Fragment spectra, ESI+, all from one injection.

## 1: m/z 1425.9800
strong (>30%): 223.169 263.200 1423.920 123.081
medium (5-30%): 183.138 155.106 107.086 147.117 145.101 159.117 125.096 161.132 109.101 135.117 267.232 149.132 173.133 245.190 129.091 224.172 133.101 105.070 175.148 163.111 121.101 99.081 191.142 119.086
Low-mass fragments fit 173.133 C13H17+, 145.101 C11H13+, 135.117 C10H15+, 133.101 C10H13+, 121.101 C9H13+, 119.086 C9H11+, 109.101 C8H13+, 107.086 C8H11+, 105.070 C8H9+, 99.081 C6H11O+. RT = 19.0 min

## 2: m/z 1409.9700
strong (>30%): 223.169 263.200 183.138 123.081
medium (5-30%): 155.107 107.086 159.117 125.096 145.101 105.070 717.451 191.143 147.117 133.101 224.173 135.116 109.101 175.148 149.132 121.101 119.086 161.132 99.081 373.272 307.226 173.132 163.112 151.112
Best ion formula, uncertain: C77H137N2O20+. Another ion of the same compound would help confirm this. RT = 19.0 min.
Annotated peaks: m/z 373.272 C19H37N2O5+; m/z 183.138 C11H19O2+; m/z 175.148 C13H19+; m/z 173.132 C13H17+; m/z 163.112 C11H15O+; m/z 161.132 C12H17+; m/z 159.117 C12H15+; m/z 155.107 C9H15O2+; m/z 151.112 C10H15O+; m/z 149.132 C11H17+; m/z 147.117 C11H15+; m/z 145.101 C11H13+; m/z 133.101 C10H13+; m/z 125.096 C8H13O+; m/z 123.081 C8H11O+; m/z 121.101 C9H13+; m/z 119.086 C9H11+; m/z 109.101 C8H13+; m/z 107.086 C8H11+; m/z 105.070 C8H9+; m/z 99.081 C6H11O+

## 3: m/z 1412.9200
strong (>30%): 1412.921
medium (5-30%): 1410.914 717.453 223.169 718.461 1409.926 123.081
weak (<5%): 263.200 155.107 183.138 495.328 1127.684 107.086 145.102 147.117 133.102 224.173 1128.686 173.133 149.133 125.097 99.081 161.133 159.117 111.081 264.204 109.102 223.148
Best ion formula, uncertain: C78H132NaO20+. The selected precursor is its M+1 isotope peak. RT = 19.0 min

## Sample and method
Sample origin: Theonella swinhoei
Instrument: Q Exactive
Preparation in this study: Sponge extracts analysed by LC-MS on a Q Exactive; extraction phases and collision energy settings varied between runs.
This injection: material: sponge tissue
Dataset: Theonella swinhoei (white chemotype)
MassIVE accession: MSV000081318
